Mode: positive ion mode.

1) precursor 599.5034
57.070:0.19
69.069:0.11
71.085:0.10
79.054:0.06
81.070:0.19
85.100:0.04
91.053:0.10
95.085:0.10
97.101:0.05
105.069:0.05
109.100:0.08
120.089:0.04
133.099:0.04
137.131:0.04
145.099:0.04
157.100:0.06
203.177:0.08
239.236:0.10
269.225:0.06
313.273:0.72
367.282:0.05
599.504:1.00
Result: By mass alone: 157.100 C12H13+, 105.069 C8H9+, 97.101 C7H13+, 95.085 C7H11+, 81.070 C6H9+, 79.054 C6H7+, 71.085 C5H11+, 69.069 C5H9+, 57.070 C4H9+. No confident formula. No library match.

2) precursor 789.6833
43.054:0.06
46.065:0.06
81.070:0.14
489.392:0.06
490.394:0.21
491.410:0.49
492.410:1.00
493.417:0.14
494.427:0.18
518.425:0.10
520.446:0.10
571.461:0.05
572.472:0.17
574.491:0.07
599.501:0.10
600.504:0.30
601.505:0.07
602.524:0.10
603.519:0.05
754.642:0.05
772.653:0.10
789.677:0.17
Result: By mass alone: 81.070 C6H9+, 46.065 C2H8N+, 43.054 C3H7+. No confident formula. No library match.

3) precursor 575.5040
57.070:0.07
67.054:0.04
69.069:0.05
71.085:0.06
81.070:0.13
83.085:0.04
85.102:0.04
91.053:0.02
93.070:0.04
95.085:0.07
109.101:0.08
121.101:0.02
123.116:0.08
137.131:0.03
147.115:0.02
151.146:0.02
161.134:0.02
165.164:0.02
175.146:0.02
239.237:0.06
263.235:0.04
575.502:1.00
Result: Ion C37H67O4+, likely [M+H-H2O]+ of C37H68O5; structure open. Class: Glycerolipids. (p = 0.90).
Peak formulas, by exact mass: 57.070 = C4H9+; 67.054 = C5H7+; 69.069 = C5H9+; 71.085 = C5H11+; 81.070 = C6H9+; 83.085 = C6H11+; 85.102 = C6H13+; 93.070 = C7H9+; 95.085 = C7H11+; 109.101 = C8H13+; 121.101 = C9H13+; 123.116 = C9H15+; 165.164 = C12H21+; 239.237 = C16H31O+; 575.502 = C37H67O4+ (precursor)

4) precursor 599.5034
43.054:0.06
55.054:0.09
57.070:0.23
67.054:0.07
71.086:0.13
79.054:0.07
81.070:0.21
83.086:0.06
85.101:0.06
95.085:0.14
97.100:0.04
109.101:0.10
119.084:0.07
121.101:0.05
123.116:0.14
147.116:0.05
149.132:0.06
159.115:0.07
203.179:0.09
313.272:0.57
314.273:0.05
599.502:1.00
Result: By mass alone: 149.132 C11H17+, 121.101 C9H13+, 109.101 C8H13+, 95.085 C7H11+, 85.101 C6H13+, 83.086 C6H11+, 81.070 C6H9+, 79.054 C6H7+, 67.054 C5H7+, 57.070 C4H9+, 55.054 C4H7+, 43.054 C3H7+. Formula candidates: C39H67O4+ 0.28. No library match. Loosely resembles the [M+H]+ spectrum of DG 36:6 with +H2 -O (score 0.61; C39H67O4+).

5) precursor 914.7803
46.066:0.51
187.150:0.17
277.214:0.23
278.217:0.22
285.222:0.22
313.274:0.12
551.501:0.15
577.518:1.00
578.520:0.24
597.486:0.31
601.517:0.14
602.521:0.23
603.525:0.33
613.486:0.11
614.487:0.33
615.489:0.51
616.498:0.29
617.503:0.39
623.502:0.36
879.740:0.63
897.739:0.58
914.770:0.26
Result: Neutral losses: H2O + NH3 to 879.740. No confident formula. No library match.

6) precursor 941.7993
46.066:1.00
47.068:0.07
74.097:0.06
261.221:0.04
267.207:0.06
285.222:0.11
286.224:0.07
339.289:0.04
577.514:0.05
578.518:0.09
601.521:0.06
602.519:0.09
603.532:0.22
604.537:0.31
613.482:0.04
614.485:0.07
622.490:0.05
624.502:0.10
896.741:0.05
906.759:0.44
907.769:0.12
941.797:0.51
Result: Neutral losses: H2O + NH3 to 906.759. By mass alone: 46.066 C2H8N+. No confident formula. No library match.

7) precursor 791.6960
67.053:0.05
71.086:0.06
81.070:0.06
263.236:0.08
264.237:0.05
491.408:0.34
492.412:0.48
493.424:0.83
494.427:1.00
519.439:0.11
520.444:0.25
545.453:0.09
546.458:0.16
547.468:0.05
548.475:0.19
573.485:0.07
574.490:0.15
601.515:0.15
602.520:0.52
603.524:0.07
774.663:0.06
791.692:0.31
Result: By mass alone: 81.070 C6H9+, 71.086 C5H11+. No confident formula. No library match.

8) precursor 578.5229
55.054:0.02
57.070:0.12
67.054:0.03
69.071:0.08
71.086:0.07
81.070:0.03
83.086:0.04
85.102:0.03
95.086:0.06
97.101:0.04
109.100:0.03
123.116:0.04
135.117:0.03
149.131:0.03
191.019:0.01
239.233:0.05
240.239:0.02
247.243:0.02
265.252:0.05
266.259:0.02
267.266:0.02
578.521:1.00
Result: By mass alone: 135.117 C10H15+, 123.116 C9H15+, 97.101 C7H13+, 95.086 C7H11+, 85.102 C6H13+, 81.070 C6H9+, 71.086 C5H11+, 67.054 C5H7+, 57.070 C4H9+, 55.054 C4H7+. No confident formula. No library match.

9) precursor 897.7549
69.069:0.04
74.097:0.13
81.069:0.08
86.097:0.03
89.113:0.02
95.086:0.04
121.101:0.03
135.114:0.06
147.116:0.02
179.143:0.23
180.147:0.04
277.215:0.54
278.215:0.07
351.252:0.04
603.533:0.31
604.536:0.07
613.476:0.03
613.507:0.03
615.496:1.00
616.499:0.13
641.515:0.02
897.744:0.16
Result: By mass alone: 81.069 C6H9+, 74.097 C4H12N+. No confident formula. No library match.

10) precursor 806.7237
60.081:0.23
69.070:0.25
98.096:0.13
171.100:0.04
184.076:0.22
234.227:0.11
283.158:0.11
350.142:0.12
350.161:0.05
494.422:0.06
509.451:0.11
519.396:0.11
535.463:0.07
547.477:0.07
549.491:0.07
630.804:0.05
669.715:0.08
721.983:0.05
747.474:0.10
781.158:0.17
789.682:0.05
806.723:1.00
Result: By mass alone: 98.096 C6H12N+, 69.070 C5H9+, 60.081 C3H10N+. No confident formula. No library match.

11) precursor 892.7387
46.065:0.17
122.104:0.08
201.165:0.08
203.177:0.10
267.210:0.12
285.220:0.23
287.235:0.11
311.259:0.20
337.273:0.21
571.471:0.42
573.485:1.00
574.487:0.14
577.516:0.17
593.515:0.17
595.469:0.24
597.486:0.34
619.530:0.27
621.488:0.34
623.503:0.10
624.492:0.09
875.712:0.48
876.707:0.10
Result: Tentative composition C57H98NO6+. Class: Glycerolipids. This scan alone may not settle the call. (p = 0.89).
Peak formulas, by exact mass: 267.210 = C20H27+; 285.220 = C20H29O+; 311.259 = C19H35O3+; 337.273 = C21H37O3+; 571.471 = C37H63O4+; 577.516 = C37H69O4+; 593.515 = C37H69O5+; 597.486 = C39H65O4+; 619.530 = C39H71O5+; 621.488 = C41H65O4+; 623.503 = C41H67O4+; 875.712 = C57H95O6+; 876.707 = C56H94NO6+

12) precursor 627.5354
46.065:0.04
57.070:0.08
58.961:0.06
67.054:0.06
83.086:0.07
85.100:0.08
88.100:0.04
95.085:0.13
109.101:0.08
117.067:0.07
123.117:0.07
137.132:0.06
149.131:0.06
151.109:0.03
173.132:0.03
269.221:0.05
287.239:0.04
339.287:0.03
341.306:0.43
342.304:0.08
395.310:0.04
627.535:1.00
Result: By mass alone: 173.132 C13H17+, 137.132 C10H17+, 123.117 C9H15+, 109.101 C8H13+, 95.085 C7H11+, 83.086 C6H11+, 67.054 C5H7+, 57.070 C4H9+, 46.065 C2H8N+. No confident formula. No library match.

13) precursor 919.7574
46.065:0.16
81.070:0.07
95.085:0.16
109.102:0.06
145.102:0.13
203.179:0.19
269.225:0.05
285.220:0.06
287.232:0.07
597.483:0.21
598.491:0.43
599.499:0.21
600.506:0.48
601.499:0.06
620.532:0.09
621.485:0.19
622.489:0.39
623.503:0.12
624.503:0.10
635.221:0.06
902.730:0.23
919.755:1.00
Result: Neutral losses: NH3 to 902.730. By mass alone: 81.070 C6H9+, 46.065 C2H8N+. No confident formula. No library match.

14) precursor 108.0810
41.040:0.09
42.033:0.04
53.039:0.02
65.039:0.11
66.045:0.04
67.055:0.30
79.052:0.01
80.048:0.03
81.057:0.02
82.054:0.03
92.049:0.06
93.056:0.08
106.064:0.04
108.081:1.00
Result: Tentative composition C7H10N+. The call may need more than this one scan. (p = 0.84).
Peak formulas, by exact mass: 42.033 = C2H4N+; 53.039 = C4H5+; 65.039 = C5H5+; 67.055 = C5H7+; 92.049 = C6H6N+; 108.081 = C7H10N+ (precursor)

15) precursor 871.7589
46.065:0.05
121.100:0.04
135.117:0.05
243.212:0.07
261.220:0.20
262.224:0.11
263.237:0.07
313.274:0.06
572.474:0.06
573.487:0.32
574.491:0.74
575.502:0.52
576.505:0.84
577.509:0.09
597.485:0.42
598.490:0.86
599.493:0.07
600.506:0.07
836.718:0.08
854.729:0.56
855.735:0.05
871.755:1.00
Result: Neutral losses: NH3 to 854.729. By mass alone: 135.117 C10H15+, 46.065 C2H8N+. No confident formula. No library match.

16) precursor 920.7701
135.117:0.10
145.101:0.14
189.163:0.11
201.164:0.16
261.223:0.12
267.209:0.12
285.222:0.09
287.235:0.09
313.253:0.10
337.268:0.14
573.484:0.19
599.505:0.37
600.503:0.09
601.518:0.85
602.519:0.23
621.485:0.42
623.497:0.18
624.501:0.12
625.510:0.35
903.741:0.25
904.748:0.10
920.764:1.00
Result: Tentative composition C59H102NO6+. (p = 0.55).
Peak formulas, by exact mass: 135.117 = C10H15+; 145.101 = C11H13+; 189.163 = C14H21+; 201.164 = C15H21+; 285.222 = C20H29O+; 313.253 = C22H33O+; 599.505 = C42H65NO+•; 601.518 = C39H69O4+; 621.485 = C41H65O4+; 903.741 = C59H99O6+; 904.748 = C59H100O6+•; 920.764 = C59H102NO6+ (precursor)

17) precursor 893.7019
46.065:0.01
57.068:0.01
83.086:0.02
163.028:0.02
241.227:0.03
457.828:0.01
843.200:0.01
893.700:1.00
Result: By mass alone: 83.086 C6H11+, 46.065 C2H8N+. No confident formula. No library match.

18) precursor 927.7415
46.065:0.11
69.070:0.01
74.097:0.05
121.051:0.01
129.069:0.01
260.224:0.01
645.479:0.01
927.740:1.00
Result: The ion is C59H100NaO6+. This ion alone may not settle the call.

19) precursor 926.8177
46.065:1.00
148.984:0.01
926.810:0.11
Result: Tentative composition C59H108NO6+. (p = 0.64).

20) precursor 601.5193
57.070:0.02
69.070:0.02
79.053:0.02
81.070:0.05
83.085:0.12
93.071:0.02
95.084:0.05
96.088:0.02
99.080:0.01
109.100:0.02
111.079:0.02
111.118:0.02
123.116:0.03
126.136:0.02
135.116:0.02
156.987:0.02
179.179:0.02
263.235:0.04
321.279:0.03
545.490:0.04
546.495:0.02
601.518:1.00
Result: By mass alone: 123.116 C9H15+, 99.080 C6H11O+, 83.085 C6H11+, 81.070 C6H9+, 69.070 C5H9+. No confident formula. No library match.

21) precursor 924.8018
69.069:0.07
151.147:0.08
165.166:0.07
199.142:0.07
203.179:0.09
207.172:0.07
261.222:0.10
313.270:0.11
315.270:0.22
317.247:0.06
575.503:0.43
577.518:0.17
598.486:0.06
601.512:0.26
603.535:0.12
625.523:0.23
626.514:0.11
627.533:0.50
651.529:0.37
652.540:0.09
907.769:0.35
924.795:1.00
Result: By mass alone: 69.069 C5H9+. No confident formula. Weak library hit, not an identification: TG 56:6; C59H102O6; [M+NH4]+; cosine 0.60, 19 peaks.

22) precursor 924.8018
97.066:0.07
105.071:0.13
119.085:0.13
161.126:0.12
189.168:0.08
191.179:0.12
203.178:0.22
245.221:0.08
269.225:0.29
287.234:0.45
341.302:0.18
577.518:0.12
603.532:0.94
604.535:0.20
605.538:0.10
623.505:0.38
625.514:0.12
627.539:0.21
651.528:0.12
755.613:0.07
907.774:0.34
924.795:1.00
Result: Ion C59H106NO6+, likely [M+NH4]+ of C59H102O6; structure open.

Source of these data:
Organism or sample type: Homo sapiens
Acquired on: 6545 Q-TOF LC/MS
Dose: 25 uL injection
Data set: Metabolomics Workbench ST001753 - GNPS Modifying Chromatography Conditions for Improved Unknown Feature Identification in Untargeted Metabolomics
Tags: GNPS
